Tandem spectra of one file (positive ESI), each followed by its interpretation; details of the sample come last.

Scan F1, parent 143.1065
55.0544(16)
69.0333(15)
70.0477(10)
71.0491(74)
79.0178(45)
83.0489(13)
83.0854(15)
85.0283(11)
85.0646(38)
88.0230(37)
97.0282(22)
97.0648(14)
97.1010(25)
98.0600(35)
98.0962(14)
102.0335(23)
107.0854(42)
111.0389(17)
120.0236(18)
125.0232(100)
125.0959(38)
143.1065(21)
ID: Composition C8H15O2+; not identified further. Retention time: 5.9 min.

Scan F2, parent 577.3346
59.0494(9) [C3H7O+]
81.0699(5) [C6H9+]
95.0855(6) [C7H11+]
97.1013(4) [C7H13+]
99.0439(8) [C5H7O2+]
101.0597(6) [C5H9O2+]
107.0853(5) [C8H11+]
109.1012(7) [C8H13+]
123.0416(4) [C5H8NaO2+]
125.0959(8)
189.1121(7) [C9H17O4+]
193.1199(4) [C10H18NaO2+]
227.1272(8) [C12H19O4+]
275.1252(5) [C14H20NaO4+]
361.1982(13) [C19H30NaO5+]
363.2127(6) [C19H32NaO5+]
419.2405(5) [C22H36NaO6+]
435.2338(6) [C22H36NaO7+]
461.2488(10) [C24H38NaO7+]
519.2911(7) [C27H44NaO8+ (C3H6O lost)]
559.3214(4)
577.3335(100) [precursor]
ID: C30H50NaO9+; most likely C30H50O9 as [M+Na]+. No structure assigned. Estimated probability 0.79. Retention time: 5.9 min.

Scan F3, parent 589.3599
81.0698(22) [C6H9+]
83.0854(20) [C6H11+]
95.0854(16) [C7H11+]
97.1011(63) [C7H13+]
107.0854(22) [C8H11+]
121.1010(28)
125.0960(94)
139.1116(45) [C9H15O+]
143.1063(16) [C8H15O2+]
153.0907(19) [C9H13O2+]
189.1119(100) [C9H17O4+]
203.1275(51) [C10H19O4+]
227.1275(96) [C12H19O4+]
241.1430(37) [C13H21O4+]
245.1380(25) [C12H21O5+]
369.2263(22) [C20H33O6+]
383.2433(31) [C21H35O6+]
387.2377(28) [C20H35O7+]
401.2562(35)
429.2477(31) [C22H37O8+]
553.3371(31) [C30H49O9+ (2 H2O lost)]
571.3433(24)
ID: Tentative composition C30H53O11+. Retention time: 5.9 min.

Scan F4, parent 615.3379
83.0853(15) [C6H11+]
93.0698(16) [C7H9+]
95.0854(27) [C7H11+]
97.1011(28) [C7H13+]
107.0852(17) [C8H11+]
109.1010(21) [C8H13+]
119.0852(16) [C9H11+]
125.0959(53)
133.1012(18) [C10H13+]
137.0960(41) [C9H13O+]
165.0909(16) [C10H13O2+]
189.1119(47) [C9H17O4+]
213.1106(17)
227.1273(100) [C12H19O4+]
239.1274(39) [C13H19O4+]
391.2118(16) [C22H31O6+]
397.2205(16) [C21H33O7+]
409.2216(49) [C22H33O7+]
427.2321(30) [C22H35O8+]
579.3146(20) [C31H47O10+ (2 H2O lost)]
597.3227(18)
615.3431(40) [precursor]
ID: C31H51O12+; most likely C31H50O12 as [M+H]+. No structure assigned. This scan alone may not settle the call. Estimated probability 0.71. Retention time: 5.9 min.

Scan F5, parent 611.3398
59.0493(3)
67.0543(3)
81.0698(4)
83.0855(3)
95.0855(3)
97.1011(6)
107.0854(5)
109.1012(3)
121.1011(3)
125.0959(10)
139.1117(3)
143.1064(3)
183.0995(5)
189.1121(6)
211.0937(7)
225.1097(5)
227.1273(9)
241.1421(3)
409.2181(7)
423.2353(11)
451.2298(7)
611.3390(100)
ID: Fragments with one fitting formula: 143.1064 C8H15O2+, 139.1117 C9H15O+, 109.1012 C8H13+, 107.0854 C8H11+, 97.1011 C7H13+, 95.0855 C7H11+, 83.0855 C6H11+, 81.0698 C6H9+, 67.0543 C5H7+, 59.0493 C3H7O+. Retention time: 5.9 min.

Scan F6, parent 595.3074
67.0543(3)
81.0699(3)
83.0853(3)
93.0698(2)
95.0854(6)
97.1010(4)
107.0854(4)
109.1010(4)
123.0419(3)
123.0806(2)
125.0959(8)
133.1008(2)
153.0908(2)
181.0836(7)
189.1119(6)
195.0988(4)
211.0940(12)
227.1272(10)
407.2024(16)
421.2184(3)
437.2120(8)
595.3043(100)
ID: Ranked ion formulas (unconfirmed): C29H48NaO11+ 0.14. Fragments with one fitting formula: 133.1008 C10H13+, 123.0806 C8H11O+, 109.1010 C8H13+, 107.0854 C8H11+, 97.1010 C7H13+, 95.0854 C7H11+, 93.0698 C7H9+, 83.0853 C6H11+, 81.0699 C6H9+, 67.0543 C5H7+. Retention time: 5.9 min.

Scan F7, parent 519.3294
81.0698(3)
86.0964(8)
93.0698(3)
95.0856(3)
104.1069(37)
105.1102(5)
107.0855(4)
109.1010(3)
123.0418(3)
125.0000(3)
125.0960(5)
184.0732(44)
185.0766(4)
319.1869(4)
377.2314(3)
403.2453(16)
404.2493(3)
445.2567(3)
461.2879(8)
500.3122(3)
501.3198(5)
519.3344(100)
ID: Precursor loses H2O to 501.3198. Fragments with one fitting formula: 109.1010 C8H13+, 107.0855 C8H11+, 104.1069 C5H14NO+, 95.0856 C7H11+, 93.0698 C7H9+, 86.0964 C5H12N+, 81.0698 C6H9+. Retention time: 5.9 min.

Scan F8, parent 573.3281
59.0494(22) [C3H7O+]
67.0543(16) [C5H7+]
81.0699(15) [C6H9+]
83.0854(25) [C6H11+]
93.0698(13) [C7H9+]
95.0854(37) [C7H11+]
97.1011(43) [C7H13+]
107.0854(21) [C8H11+]
109.1011(22) [C8H13+]
111.0804(13) [C7H11O+]
125.0960(74)
133.1012(13) [C10H13+]
153.0908(17) [C9H13O2+]
189.1120(75) [C9H17O4+]
213.1116(16) [C11H17O4+]
227.1275(100) [C12H19O4+]
367.2106(16) [C20H31O6+]
385.2215(48) [C20H33O7+]
397.2218(18) [C21H33O7+]
415.2335(17) [C21H35O8+]
555.3141(27) [C29H47O10+ (H2O lost)]
573.3335(25)
ID: Tentative composition C29H49O11+. Another ion of the same compound would help confirm this. Estimated probability 0.54. Retention time: 5.9 min.

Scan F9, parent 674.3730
55.0545(7) [C4H7+]
67.0543(7) [C5H7+]
83.0854(10) [C6H11+]
97.1011(29) [C7H13+]
107.0854(13) [C8H11+]
109.1012(6) [C8H13+]
125.0959(47)
133.1011(12) [C10H13+]
153.0908(11) [C9H13O2+]
161.0959(8) [C11H13O+]
171.1013(9) [C9H15O3+]
189.1118(57) [C9H17O4+]
225.1115(8) [C12H17O4+]
227.1274(100) [C12H19O4+]
228.1310(7)
245.1379(7) [C12H21O5+]
397.2214(28) [C21H33O7+]
415.2318(20) [C21H35O8+]
451.2312(13) [C24H35O8+]
469.2422(44) [C24H37O9+]
621.3253(11) [C33H49O11+ (2 H2O + NH3 lost)]
639.3359(14) [C33H51O12+ (H2O + NH3 lost)]
ID: Tentative composition C33H56NO13+. Another ion of the same compound would help confirm this. Estimated probability 0.88. Retention time: 5.9 min.

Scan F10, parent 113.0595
53.0025(1)
67.0544(3) [C5H7+ (CH2O2 lost)]
68.0495(3)
69.0335(64) [C4H5O+ (C2H4O lost)]
69.0699(4) [C5H9+ (CO2 lost)]
70.0288(3)
70.0370(2)
70.0652(3)
71.0491(1)
79.0542(6)
86.0599(2)
95.0489(2)
95.0605(1)
96.0080(1)
96.0445(2)
96.0807(7)
97.0648(2)
113.0596(100) [precursor]
ID: [M+H-H2O]+ of C6H10O3; best candidate, uncertain: (Hydroxyethyl)methacrylate, C=C(C)C(=O)OCCO. Estimated probability 0.67. Retention time: 5.9 min.
Possible structures for C6H10O3 [M+H-H2O]+ (probability): (Hydroxyethyl)methacrylate, C=C(C)C(=O)OCCO: 0.67 | other: 0.33

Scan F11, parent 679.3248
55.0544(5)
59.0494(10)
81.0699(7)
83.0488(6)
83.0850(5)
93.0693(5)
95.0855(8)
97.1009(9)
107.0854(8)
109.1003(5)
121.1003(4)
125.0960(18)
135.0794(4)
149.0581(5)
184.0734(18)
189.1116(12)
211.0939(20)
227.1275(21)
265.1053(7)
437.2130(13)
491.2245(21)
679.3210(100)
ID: Fragments with one fitting formula: 107.0854 C8H11+, 97.1009 C7H13+, 95.0855 C7H11+, 93.0693 C7H9+, 83.0850 C6H11+, 83.0488 C5H7O+, 81.0699 C6H9+, 59.0494 C3H7O+, 55.0544 C4H7+. Retention time: 6.0 min.

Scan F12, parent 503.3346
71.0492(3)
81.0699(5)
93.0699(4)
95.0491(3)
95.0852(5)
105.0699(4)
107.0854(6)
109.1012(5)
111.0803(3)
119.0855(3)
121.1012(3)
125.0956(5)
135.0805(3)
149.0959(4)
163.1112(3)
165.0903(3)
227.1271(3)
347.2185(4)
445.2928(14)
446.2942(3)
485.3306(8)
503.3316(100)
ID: Fragments with one fitting formula: 163.1112 C11H15O+, 149.0959 C10H13O+, 135.0805 C9H11O+, 119.0855 C9H11+, 111.0803 C7H11O+, 109.1012 C8H13+, 107.0854 C8H11+, 105.0699 C8H9+, 95.0852 C7H11+, 95.0491 C6H7O+, 93.0699 C7H9+, 81.0699 C6H9+, 71.0492 C4H7O+. Retention time: 6.0 min.

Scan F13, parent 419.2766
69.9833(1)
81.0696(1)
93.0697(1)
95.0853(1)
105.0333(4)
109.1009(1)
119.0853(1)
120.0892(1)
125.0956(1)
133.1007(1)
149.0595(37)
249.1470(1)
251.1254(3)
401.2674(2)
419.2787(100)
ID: Ranked ion formulas (unconfirmed): C23H40NaO5+ 0.32. Retention time: 6.0 min.

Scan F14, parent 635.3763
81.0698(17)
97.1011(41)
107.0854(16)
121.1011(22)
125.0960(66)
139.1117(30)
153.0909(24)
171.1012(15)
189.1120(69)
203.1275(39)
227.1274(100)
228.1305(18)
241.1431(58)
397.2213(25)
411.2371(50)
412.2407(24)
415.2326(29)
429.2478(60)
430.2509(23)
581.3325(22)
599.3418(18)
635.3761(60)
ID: Fragments with one fitting formula: 171.1012 C9H15O3+, 139.1117 C9H15O+, 107.0854 C8H11+, 97.1011 C7H13+, 81.0698 C6H9+. Retention time: 6.0 min.

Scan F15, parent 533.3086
67.0542(7) [C5H7+]
69.9789(9)
81.0699(11) [C6H9+]
95.0854(9) [C7H11+]
97.1011(12) [C7H13+]
107.0853(12) [C8H11+]
109.1009(6) [C8H13+]
119.0852(7) [C9H11+]
121.1009(6)
123.0415(9) [C5H8NaO2+]
125.0958(14)
161.0572(8) [C8H10NaO2+]
175.0729(6) [C9H12NaO2+]
191.1059(10) [C12H15O2+]
205.1214(7) [C13H17O2+]
227.1275(10) [C12H19O4+]
245.1378(7) [C12H21O5+]
275.1251(74) [C14H20NaO4+]
289.1797(8) [C18H25O3+]
317.1347(14) [C16H22NaO5+]
391.2098(8)
533.3073(100) [precursor]
ID: C28H46NaO8+; most likely C28H46O8 as [M+Na]+. No structure assigned. This scan alone may not settle the call. Estimated probability 0.81. Retention time: 6.0 min.

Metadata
Source given for the study: built environment
MS platform: Q Exactive
Extract: 50% ethanol
Method: C18 positive ESI Q Exactive Plus
Title: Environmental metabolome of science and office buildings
Keywords: built environment
Repository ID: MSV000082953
